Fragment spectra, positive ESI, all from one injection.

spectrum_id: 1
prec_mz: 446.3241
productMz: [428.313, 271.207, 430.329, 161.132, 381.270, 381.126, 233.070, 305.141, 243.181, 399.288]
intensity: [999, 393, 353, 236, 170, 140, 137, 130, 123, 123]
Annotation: Precursor loses H2O to 428.313. Ion formula C27H44NO4+; adduct and structure open. A better scan would help confirm this. Estimated probability 0.94. tR 238 s.

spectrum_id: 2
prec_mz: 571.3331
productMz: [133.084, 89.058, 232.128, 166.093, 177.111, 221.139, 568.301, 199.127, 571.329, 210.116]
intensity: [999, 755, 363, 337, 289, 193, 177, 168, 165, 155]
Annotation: Ion formula probably C26H51O13+. This ion alone may not settle the call. Some main peaks are unassigned, so the spectrum may be mixed. tR 219 s.

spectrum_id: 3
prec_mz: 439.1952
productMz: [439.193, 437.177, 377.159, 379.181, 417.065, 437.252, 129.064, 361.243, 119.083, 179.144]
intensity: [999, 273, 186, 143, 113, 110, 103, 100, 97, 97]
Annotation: Ion formula probably C20H32NaO9+. A better scan would help confirm this. tR 264 s.

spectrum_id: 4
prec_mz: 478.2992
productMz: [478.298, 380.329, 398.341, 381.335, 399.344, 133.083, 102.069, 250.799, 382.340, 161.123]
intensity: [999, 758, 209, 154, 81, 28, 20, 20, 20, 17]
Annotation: Precursor loses SO3 to 398.341. Ion formula probably C27H44NO4S+. Likely class: Steroids and steroid derivatives. Estimated probability 0.63. tR 242 s.

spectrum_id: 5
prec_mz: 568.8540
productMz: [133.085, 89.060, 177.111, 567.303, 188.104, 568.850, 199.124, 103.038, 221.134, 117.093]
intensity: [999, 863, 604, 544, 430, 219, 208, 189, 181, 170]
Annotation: Small ions: 103.038 C4H7O3+, 89.060 C4H9O2+. No confident formula. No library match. tR 220 s.

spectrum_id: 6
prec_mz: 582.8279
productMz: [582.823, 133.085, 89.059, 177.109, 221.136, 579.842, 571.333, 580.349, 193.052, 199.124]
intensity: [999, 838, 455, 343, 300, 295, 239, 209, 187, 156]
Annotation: Small ions: 89.059 C4H9O2+. No confident formula. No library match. tR 221 s.

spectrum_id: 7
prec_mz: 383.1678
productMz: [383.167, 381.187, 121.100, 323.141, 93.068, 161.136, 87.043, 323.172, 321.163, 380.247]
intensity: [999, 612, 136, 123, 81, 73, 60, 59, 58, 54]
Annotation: Ion formula probably C17H28NaO8+. A better scan would help confirm this. tR 283 s.

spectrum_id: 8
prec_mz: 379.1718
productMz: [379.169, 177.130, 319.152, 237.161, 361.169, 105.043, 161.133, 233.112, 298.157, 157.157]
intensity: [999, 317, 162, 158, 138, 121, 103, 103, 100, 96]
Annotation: Precursor loses C2H4O2 to 319.152, C6H10O4 to 233.112. Ion formula probably C18H28NaO7+. A better scan would help confirm this. tR 280 s.

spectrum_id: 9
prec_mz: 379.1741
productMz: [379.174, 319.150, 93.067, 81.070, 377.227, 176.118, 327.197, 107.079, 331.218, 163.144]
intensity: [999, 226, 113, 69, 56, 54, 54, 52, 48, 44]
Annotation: Ion formula C18H28NaO7+; adduct and structure open. A better scan would help confirm this. tR 277 s.

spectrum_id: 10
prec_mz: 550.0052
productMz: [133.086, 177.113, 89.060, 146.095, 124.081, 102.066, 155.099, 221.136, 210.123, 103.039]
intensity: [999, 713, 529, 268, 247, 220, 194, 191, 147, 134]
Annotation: Small ions: 103.039 C4H7O3+, 89.060 C4H9O2+. No confident formula. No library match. tR 239 s.

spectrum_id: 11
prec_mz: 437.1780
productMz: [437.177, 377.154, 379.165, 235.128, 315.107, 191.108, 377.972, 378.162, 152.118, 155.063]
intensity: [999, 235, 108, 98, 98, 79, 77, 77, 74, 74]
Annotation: Ion formula probably C20H30NaO9+. A better scan would help confirm this. tR 260 s.

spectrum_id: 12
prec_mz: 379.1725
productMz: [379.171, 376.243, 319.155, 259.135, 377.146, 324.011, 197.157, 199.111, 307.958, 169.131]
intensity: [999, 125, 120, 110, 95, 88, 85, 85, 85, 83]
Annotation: Ion formula C18H28NaO7+; adduct and structure open. A better scan would help confirm this. tR 276 s.

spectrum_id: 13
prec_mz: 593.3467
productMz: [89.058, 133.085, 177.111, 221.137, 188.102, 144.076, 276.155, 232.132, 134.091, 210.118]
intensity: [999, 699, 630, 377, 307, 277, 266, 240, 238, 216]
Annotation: Small ions: 144.076 C5H10N3O2+. No confident formula. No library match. tR 222 s.

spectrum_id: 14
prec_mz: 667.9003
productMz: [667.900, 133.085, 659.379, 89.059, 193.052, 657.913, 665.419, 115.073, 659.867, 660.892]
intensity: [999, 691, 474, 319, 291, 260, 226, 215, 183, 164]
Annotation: Small ions: 89.059 C4H9O2+. No confident formula. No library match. tR 228 s.

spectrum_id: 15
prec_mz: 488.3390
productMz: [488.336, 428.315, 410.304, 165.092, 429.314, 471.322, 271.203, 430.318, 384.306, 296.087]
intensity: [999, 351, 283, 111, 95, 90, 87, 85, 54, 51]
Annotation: Ion formula C29H46NO5+; adduct and structure open. A better scan would help confirm this. tR 272 s.

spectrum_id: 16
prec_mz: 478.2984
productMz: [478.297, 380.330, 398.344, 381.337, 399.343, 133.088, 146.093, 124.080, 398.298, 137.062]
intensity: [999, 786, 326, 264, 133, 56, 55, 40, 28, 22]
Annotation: Ion formula probably C27H44NO4S+. Likely class: Steroids and steroid derivatives. Estimated probability 0.63. tR 243 s.

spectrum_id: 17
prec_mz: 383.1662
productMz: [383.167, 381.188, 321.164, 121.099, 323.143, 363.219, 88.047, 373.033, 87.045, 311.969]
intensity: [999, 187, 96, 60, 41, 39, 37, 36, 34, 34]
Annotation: Precursor loses C2H4O2 to 323.143. Ion formula probably C17H28NaO8+. A better scan would help confirm this. tR 282 s.

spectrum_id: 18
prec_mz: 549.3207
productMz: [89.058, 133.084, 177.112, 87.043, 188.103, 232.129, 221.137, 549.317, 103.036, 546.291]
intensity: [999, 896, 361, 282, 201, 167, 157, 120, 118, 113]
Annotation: Small ions: 87.043 C4H7O2+. No confident formula. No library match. tR 219 s.

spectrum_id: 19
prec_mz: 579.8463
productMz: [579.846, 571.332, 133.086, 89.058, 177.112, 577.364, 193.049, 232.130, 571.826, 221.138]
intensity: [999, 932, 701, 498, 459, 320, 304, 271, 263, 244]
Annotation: Small ions: 133.086 C6H13O3+. No confident formula. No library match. tR 220 s.

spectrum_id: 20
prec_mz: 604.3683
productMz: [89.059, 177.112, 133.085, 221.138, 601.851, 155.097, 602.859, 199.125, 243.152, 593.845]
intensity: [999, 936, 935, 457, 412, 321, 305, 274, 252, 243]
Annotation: Ion formula probably C30H54NO11+. A better scan would help confirm this. Estimated probability 0.82. tR 223 s.

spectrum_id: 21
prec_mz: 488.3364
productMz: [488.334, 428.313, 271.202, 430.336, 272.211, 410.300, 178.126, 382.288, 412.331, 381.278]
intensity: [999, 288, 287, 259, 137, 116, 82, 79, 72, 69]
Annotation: Precursor loses C2H4O2 to 428.313. Ion formula probably C29H46NO5+. tR 271 s.

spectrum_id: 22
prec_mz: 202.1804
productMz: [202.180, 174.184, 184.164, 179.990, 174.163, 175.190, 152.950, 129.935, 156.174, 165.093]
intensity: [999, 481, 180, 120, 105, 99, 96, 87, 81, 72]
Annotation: Precursor loses CO to 174.184, CH2O2 to 156.174. Peaks explained: 174.184 C10H24NO+, 156.174 C10H22N+. Likely formula C11H23NO2 ([M+H]+, ion C11H24NO2+). tR 268 s.

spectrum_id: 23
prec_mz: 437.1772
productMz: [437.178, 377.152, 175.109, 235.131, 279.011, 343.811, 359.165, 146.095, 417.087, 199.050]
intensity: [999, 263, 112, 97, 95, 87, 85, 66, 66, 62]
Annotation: Assigned ions: 279.011 C10H8NaO8+, 175.109 C10H16NaO+. Ion formula probably C20H30NaO9+. tR 261 s.

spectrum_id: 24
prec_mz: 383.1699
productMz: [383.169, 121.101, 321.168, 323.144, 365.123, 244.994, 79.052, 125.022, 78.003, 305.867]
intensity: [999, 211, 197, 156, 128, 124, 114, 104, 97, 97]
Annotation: Ion formula probably C17H28NaO8+. A better scan would help confirm this. tR 281 s.

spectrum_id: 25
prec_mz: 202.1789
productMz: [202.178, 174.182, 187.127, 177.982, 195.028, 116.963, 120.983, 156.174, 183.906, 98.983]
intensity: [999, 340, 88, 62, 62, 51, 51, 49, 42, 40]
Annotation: Precursor loses CH2O2 to 156.174. Ion formula C11H24NO2+; adduct and structure open. A better scan would help confirm this. tR 267 s.

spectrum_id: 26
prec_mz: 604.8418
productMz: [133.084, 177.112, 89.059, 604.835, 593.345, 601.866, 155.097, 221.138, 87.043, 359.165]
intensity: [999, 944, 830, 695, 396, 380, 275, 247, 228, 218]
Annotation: Small ions: 89.059 C4H9O2+, 87.043 C4H7O2+. No confident formula. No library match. tR 223 s.

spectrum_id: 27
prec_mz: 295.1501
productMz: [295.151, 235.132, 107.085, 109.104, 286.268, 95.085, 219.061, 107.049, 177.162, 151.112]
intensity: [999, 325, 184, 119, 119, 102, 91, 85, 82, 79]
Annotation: Likely formula C14H24O5 ([M+Na]+, ion C14H24NaO5+). A better scan would help confirm this. Estimated probability 0.74. tR 266 s.
Chance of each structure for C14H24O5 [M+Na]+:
- CC(=O)OC1CC(C(C)(C)O)C(OC(C)=O)CC1C (0.21)
- CC(=O)OCC(C)(OC(C)=O)C1CCC(CO)CC1 (in silico) (0.03)
- not listed (0.76)

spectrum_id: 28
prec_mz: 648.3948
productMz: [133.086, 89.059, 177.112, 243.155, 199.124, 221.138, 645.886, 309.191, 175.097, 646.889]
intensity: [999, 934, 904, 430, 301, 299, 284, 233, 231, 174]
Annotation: Ion formula probably C32H58NO12+. A better scan would help confirm this. Estimated probability 0.80. tR 228 s.

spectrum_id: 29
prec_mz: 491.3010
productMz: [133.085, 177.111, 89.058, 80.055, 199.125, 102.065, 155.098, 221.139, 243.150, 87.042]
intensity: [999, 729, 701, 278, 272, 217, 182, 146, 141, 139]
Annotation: Ion formula probably C28H43O7+. A better scan would help confirm this. tR 234 s.

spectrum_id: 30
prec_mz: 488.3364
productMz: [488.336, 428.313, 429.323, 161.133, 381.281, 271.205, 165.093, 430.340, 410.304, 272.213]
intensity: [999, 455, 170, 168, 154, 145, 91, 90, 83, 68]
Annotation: Precursor loses C2H4O2 to 428.313. Ion formula probably C29H46NO5+. Estimated probability 0.81. tR 274 s.

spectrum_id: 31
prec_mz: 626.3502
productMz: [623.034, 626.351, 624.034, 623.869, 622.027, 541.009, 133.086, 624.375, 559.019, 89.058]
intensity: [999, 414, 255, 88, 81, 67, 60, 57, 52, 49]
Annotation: Ion formula probably C30H53NNaO11+. This ion alone may not settle the call. Some main peaks are unassigned, so the spectrum may be mixed. tR 223 s.

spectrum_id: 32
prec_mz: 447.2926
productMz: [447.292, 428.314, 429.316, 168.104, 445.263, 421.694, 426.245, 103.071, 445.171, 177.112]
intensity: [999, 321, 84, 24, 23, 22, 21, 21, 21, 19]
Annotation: Ion formula probably C21H44NaO8+. This ion alone may not settle the call. tR 250 s.

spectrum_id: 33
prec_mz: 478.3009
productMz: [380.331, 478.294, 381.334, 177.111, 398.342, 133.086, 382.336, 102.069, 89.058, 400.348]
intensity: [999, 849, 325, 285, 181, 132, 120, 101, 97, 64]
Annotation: Precursor loses SO3 to 398.342. Ion formula probably C27H44NO4S+. A better scan would help confirm this. Estimated probability 0.78. tR 244 s.

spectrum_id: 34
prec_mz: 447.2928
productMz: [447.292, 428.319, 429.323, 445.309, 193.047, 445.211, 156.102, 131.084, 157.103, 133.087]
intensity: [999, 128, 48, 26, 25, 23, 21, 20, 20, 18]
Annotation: Ion formula probably C21H44NaO8+. This ion alone may not settle the call. tR 250 s.

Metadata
Sample origin: Homo sapiens
Acquired on: maXis
Preparation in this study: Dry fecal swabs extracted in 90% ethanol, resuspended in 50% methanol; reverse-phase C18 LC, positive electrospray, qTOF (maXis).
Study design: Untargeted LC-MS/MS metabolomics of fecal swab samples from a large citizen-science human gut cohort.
Material: feces
Extract: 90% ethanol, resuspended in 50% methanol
Clinical group: unhealthy (not otherwise specified)
Dataset: AmericanGut3K dataset
Repository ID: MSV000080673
